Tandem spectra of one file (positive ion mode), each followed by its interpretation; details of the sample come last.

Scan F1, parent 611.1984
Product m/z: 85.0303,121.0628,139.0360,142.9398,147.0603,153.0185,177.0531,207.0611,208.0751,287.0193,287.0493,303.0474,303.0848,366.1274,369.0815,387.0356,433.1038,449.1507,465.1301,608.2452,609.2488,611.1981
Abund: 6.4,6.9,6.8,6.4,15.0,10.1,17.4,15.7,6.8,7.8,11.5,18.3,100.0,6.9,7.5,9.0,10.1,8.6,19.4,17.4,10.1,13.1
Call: Tentatively Hesperidin, COc1ccc(C2CC(=O)c3c(O)cc(OC4OC(COC5OC(C)C(O)C(O)C5O)C(O)C(O)C4O)cc3O2)cc1O or a related isomer (C28H34O15, [M+H]+). Class: Flavonoids. Observed at 133 s.
Candidates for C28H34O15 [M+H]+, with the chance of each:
  Hesperidin, COc1ccc(C2CC(=O)c3c(O)cc(OC4OC(COC5OC(C)C(O)C(O)C5O)C(O)C(O)C4O)cc3O2)cc1O: 0.26
  Clematin, COc1cc(C2CC(=O)c3c(O)cc(OC4OC(COC5OC(C)C(O)C(O)C5O)C(O)C(O)C4O)cc3O2)ccc1O: 0.05
  COc1ccc(C2CC(=O)c3c(O)cc(O)cc3O2)cc1OC1OC(COC2OC(C)C(O)C(O)C2O)C(O)C(O)C1O: 0.04
  COc1cc(O)cc(C2CC(=O)c3c(O)cc(OC4OC(CO)C(O)C(O)C4OC4OC(C)C(O)C(O)C4O)cc3O2)c1: 0.03
  other: 0.62
Peak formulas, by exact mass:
  m/z 153.0185 C7H5O4+
  m/z 177.0531 C10H9O3+
  m/z 303.0474 C15H11O7+
  m/z 303.0848 C16H15O6+
  m/z 369.0815 C16H17O10+
  m/z 611.1981 C28H35O15+ precursor

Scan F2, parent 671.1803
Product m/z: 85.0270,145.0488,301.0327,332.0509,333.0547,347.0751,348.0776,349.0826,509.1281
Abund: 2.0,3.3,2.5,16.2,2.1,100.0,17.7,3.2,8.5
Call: Ion C29H35O18+, likely [M+H]+ of C29H34O18; structure open. Class: Flavonoids. Observed at 134 s.
Candidates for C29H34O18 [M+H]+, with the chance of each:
  COc1cc(-c2oc3cc(O)c(OC)c(O)c3c(=O)c2OC2OC(COC3OC(CO)C(O)C(O)C3O)C(O)C(O)C2O)ccc1O: 0.08
  Limocitrin 3-O-sophoroside, COc1cc(-c2oc3c(OC)c(O)cc(O)c3c(=O)c2OC2OC(CO)C(O)C(O)C2OC2OC(CO)C(O)C(O)C2O)ccc1O: 0.03
  COc1cc(-c2oc3c(OC)c(O)cc(O)c3c(=O)c2OC2OC(COC3OC(CO)C(O)C(O)C3O)C(O)C(O)C2O)ccc1O (in silico): 0.03
  other: 0.86
Peak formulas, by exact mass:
  m/z 347.0751 C17H15O8+
  m/z 509.1281 C23H25O13+

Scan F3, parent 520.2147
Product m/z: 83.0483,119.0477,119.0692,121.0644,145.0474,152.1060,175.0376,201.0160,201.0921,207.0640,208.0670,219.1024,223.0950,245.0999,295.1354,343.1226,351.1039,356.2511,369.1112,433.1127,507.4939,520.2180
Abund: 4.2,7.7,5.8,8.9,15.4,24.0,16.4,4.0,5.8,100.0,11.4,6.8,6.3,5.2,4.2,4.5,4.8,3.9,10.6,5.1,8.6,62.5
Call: Ion C26H34NO10+, likely [M+H]+ of C26H33NO10; structure open. This scan alone may not settle the call. Observed at 135 s.
Candidates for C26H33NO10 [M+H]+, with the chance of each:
  CNCCc1ccc(OC2OC(COC(=O)C=Cc3cc(OC)c(O)c(OC)c3)C(O)C(O)C2O)cc1 (in silico): 0.19
  other: 0.81
Peak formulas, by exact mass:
  m/z 83.0483 C5H7O+
  m/z 119.0477 C8H7O+
  m/z 119.0692 C5H11O3+
  m/z 121.0644 C8H9O+
  m/z 152.1060 C9H14NO+
  m/z 175.0376 C10H7O3+
  m/z 201.0921 C13H13O2+
  m/z 207.0640 C11H11O4+
  m/z 219.1024 C13H15O3+
  m/z 223.0950 C12H15O4+
  m/z 245.0999 C11H17O6+
  m/z 351.1039 C17H19O8+
  m/z 433.1127 C21H21O10+ loss of C5H13N
  m/z 520.2180 C26H34NO10+ precursor

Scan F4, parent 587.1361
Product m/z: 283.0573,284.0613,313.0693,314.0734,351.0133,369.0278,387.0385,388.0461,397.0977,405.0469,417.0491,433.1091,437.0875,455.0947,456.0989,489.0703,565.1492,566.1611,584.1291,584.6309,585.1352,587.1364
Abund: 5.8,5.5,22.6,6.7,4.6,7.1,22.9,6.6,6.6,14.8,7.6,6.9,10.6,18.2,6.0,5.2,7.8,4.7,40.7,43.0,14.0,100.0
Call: Ion C26H28NaO14+, likely [M+Na]+ of C26H28O14; structure open. Observed at 136 s.

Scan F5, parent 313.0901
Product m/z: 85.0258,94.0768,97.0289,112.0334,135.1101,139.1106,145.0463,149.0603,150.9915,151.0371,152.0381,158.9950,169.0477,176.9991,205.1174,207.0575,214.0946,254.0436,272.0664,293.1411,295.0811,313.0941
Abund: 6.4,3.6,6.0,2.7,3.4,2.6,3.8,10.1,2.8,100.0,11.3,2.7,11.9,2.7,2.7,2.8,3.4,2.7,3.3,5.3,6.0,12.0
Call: Ion formula probably C14H17O8+. This scan alone may not settle the call. Much of the strong signal is not assigned to this ion. Observed at 138 s.

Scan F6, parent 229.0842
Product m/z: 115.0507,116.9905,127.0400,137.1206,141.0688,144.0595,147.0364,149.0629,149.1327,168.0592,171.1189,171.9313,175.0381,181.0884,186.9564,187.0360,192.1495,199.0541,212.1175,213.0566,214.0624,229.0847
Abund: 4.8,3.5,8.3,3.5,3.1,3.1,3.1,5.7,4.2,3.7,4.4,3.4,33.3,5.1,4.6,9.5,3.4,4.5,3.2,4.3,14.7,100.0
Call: Composition C14H13O3+; not identified further. This scan alone may not settle the call. Observed at 139 s.

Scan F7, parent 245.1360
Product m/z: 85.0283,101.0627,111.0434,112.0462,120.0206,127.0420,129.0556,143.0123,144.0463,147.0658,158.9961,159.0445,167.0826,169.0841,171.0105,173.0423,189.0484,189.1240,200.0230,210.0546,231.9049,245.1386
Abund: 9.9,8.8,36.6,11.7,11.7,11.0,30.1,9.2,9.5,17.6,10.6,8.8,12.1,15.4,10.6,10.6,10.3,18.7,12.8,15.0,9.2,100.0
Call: Ion formula probably C12H21O5+. This scan alone may not settle the call. Observed at 140 s.

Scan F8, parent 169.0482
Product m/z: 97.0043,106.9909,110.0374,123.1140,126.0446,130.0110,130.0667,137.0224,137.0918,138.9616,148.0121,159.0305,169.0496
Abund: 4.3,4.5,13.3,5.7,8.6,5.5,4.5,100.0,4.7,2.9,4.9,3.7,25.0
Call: Ion C8H9O4+, likely [M+H]+ of C8H8O4; structure open. This scan alone may not settle the call. Observed at 141 s.
Candidates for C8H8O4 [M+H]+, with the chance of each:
  Methyl 2,5-dihydroxybenzoate, COC(=O)c1cc(O)ccc1O: 0.08
  methyl 2-(4-methyl-5-oxofuran-2-ylidene)acetate, COC(=O)C=C1C=C(C)C(=O)O1: 0.05
  other: 0.87
Peak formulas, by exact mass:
  m/z 137.0224 C7H5O3+ loss of CH4O
  m/z 169.0496 C8H9O4+ precursor

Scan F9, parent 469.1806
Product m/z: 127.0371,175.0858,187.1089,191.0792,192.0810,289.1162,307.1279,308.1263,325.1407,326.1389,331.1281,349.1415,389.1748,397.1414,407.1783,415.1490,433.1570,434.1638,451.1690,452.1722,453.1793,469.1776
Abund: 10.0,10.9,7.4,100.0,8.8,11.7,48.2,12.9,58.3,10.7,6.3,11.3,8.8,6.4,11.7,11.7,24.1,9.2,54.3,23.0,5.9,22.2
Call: Losses from the precursor: H2O to 451.1690, 2 H2O to 433.1570, C6H10O5 to 307.1279, C6H12O6 to 289.1162. Tentative formulas, best first: C25H29N2O5S+ (score 0.11, explains 93%). Observed at 142 s.

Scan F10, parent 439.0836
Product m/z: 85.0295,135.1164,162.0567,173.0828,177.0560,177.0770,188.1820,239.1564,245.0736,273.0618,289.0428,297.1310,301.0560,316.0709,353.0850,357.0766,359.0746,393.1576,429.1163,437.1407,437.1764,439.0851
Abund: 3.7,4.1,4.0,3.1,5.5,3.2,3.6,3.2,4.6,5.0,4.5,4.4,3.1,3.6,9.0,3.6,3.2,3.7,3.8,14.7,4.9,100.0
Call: Ion formula probably C17H20NaO12+. This scan alone may not settle the call. Observed at 142 s.

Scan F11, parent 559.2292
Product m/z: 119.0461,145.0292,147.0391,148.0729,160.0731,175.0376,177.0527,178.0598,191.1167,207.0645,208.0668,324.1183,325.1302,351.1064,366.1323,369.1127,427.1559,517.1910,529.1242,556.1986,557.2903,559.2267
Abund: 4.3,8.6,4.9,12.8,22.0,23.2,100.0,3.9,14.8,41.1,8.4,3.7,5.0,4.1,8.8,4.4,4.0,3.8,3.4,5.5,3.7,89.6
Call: Ion formula probably C28H35N2O10+. Observed at 143 s.
Peak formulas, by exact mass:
  m/z 119.0461 C3H7N2O3+
  m/z 145.0292 C9H5O2+
  m/z 147.0391 C4H7N2O4+
  m/z 175.0376 C10H7O3+
  m/z 191.1167 C11H15N2O+
  m/z 207.0645 C11H11O4+
  m/z 351.1064 C17H19O8+
  m/z 366.1323 C21H20NO5+
  m/z 559.2267 C28H35N2O10+ precursor

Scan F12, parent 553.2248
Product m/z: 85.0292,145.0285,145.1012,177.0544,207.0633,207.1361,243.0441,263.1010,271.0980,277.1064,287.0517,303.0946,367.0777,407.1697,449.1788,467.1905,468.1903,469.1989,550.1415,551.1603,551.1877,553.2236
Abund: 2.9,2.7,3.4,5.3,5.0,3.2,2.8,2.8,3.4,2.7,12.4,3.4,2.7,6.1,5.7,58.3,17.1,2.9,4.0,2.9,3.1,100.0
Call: Ion formula probably C25H38NaO12+. Observed at 143 s.
Peak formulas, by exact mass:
  m/z 85.0292 C4H5O2+
  m/z 145.0285 C9H5O2+
  m/z 145.1012 C11H13+
  m/z 177.0544 C10H9O3+
  m/z 271.0980 C16H15O4+
  m/z 287.0517 C13H12NaO6+
  m/z 303.0946 C9H19O11+
  m/z 553.2236 C25H38NaO12+ precursor

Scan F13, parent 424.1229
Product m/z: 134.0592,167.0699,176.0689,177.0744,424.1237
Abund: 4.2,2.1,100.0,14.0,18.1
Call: Ion C19H22NO10+, likely [M+H]+ of C19H21NO10; structure open. Observed at 144 s.
Candidates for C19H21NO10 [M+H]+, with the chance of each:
  Cn1c(=O)cc(OC2OC(COC(=O)CC(=O)O)C(O)C(O)C2O)c2ccccc21 (in silico): 0.14
  other: 0.86
Peak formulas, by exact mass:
  m/z 134.0592 C8H8NO+
  m/z 176.0689 C10H10NO2+
  m/z 424.1237 C19H22NO10+ precursor

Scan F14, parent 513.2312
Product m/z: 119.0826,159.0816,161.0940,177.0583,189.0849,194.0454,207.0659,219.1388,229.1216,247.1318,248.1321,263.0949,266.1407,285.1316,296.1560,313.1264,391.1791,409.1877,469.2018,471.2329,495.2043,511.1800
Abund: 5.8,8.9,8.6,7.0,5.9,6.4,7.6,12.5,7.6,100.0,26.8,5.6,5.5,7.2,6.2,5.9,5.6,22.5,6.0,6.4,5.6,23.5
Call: Ion C25H37O11+, likely [M+H]+ of C25H36O11; structure open. This scan alone may not settle the call. Observed at 144 s.
Peak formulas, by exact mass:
  m/z 159.0816 C11H11O+
  m/z 207.0659 C11H11O4+
  m/z 219.1388 C14H19O2+
  m/z 229.1216 C15H17O2+
  m/z 247.1318 C15H19O3+
  m/z 285.1316 C14H21O6+
  m/z 313.1264 C15H21O7+
  m/z 409.1877 C21H29O8+

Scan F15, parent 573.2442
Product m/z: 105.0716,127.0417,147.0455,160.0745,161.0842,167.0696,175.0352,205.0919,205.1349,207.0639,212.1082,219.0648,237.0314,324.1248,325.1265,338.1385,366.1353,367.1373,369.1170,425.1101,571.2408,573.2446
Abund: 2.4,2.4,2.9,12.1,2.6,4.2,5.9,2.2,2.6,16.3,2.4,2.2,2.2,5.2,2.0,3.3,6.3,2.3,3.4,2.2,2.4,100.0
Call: Ion formula probably C29H37N2O10+. This scan alone may not settle the call. Observed at 145 s.
Peak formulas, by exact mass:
  m/z 160.0745 C10H10NO+
  m/z 167.0696 C9H11O3+
  m/z 175.0352 C5H7N2O5+
  m/z 205.1349 C12H17N2O+
  m/z 207.0639 C11H11O4+
  m/z 212.1082 C14H14NO+
  m/z 219.0648 C12H11O4+
  m/z 324.1248 C19H18NO4+
  m/z 338.1385 C20H20NO4+
  m/z 366.1353 C21H20NO5+
  m/z 369.1170 C17H21O9+
  m/z 573.2446 C29H37N2O10+ precursor

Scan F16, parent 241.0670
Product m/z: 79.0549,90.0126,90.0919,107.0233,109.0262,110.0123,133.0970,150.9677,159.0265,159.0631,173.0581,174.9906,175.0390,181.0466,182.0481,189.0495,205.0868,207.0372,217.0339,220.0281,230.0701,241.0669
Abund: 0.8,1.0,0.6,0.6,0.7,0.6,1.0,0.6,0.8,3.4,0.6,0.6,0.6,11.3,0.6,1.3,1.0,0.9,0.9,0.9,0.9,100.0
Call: Tentatively triacetin, CC(=O)OCC(COC(C)=O)OC(C)=O (C9H14O6, [M+Na]+). Observed at 145 s.
Candidates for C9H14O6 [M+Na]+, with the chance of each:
  triacetin, CC(=O)OCC(COC(C)=O)OC(C)=O: 0.58
  other: 0.42
Peak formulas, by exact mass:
  m/z 79.0549 C6H7+
  m/z 109.0262 C4H6NaO2+
  m/z 159.0265 C4H8NaO5+ loss of C5H6O
  m/z 159.0631 C5H12NaO4+ loss of C4H2O2
  m/z 181.0466 C7H10NaO4+ loss of C2H4O2
  m/z 241.0669 C9H14NaO6+ precursor

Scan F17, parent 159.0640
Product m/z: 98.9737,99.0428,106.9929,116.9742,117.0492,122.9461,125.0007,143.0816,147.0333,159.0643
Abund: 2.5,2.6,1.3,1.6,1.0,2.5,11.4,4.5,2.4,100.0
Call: Ion formula probably C7H11O4+. This scan alone may not settle the call. Observed at 145 s.

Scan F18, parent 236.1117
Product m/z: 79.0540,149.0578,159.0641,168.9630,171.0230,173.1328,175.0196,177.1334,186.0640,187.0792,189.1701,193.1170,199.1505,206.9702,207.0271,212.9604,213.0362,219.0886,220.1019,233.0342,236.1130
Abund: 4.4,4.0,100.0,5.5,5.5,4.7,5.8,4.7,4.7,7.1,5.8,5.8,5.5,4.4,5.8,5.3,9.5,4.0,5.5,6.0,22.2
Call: Likely triacetin, CC(=O)OCC(COC(C)=O)OC(C)=O (C9H14O6, [M+NH4]+). This scan alone may not settle the call. Observed at 146 s.
Candidates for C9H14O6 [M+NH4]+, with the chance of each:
  triacetin, CC(=O)OCC(COC(C)=O)OC(C)=O: 0.83
  other: 0.17
Peak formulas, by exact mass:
  m/z 79.0540 C6H7+
  m/z 159.0641 C7H11O4+ loss of C2H7NO2
  m/z 236.1130 C9H18NO6+ precursor

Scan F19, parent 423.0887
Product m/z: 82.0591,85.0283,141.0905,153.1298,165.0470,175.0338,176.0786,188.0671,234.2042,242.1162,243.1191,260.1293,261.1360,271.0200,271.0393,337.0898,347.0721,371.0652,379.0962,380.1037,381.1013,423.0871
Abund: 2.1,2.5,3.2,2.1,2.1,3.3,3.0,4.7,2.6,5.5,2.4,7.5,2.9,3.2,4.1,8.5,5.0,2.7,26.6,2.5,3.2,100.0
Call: Ion formula probably C17H20NaO11+. This scan alone may not settle the call. Observed at 148 s.
Peak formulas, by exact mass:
  m/z 85.0283 C4H5O2+
  m/z 141.0905 C8H13O2+
  m/z 271.0200 C12H8NaO6+
  m/z 337.0898 C14H18NaO8+ loss of C3H2O3
  m/z 347.0721 C15H16NaO8+ loss of C2H4O3
  m/z 379.0962 C16H20NaO9+ loss of CO2
  m/z 423.0871 C17H20NaO11+ precursor

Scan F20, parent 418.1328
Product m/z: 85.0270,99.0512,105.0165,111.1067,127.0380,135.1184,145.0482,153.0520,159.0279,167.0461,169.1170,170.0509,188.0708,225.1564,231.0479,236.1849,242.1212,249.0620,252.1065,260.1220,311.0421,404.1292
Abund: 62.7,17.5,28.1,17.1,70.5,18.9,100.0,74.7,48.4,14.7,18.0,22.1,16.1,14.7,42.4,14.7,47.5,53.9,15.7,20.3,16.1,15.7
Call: Ion formula probably C17H24NO11+. Observed at 149 s.
Peak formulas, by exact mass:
  m/z 85.0270 C4H5O2+
  m/z 127.0380 C6H7O3+
  m/z 145.0482 C6H9O4+
  m/z 159.0279 C6H7O5+
  m/z 188.0708 C11H10NO2+
  m/z 231.0479 C9H11O7+
  m/z 249.0620 C9H13O8+
  m/z 252.1065 C9H18NO7+

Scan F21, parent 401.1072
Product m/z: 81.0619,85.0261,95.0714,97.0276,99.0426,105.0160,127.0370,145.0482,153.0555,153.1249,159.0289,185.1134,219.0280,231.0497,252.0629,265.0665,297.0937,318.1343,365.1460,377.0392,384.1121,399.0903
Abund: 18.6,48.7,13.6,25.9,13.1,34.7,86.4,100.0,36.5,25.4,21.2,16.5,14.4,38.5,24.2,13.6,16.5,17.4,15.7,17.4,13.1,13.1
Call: Ion formula probably C17H21O11+. This scan alone may not settle the call. Much of the strong signal is not assigned to this ion. Observed at 149 s.

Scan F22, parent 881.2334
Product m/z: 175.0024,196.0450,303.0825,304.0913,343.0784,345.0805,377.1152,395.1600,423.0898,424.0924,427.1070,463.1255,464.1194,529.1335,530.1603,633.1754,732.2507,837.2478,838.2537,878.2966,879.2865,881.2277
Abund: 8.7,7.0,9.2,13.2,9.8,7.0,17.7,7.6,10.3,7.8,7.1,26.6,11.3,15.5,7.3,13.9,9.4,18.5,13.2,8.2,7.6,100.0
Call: Ion formula probably C37H46NaO23+. Another ion of the same compound would help confirm this. Observed at 149 s.
Peak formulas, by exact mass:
  m/z 395.1600 C25H24NaO3+
  m/z 837.2478 C36H46NaO21+ loss of CO2
  m/z 881.2277 C37H46NaO23+ precursor

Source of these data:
Sample origin: Citrus sinensis
Mass spectrometer: maXis 4G
Preparation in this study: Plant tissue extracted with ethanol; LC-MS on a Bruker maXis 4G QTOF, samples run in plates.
Genotype: rootstock: Cleopatra Mandarin
Material: Leaf
Hlb disease rating: 4
Strain: Temple
Data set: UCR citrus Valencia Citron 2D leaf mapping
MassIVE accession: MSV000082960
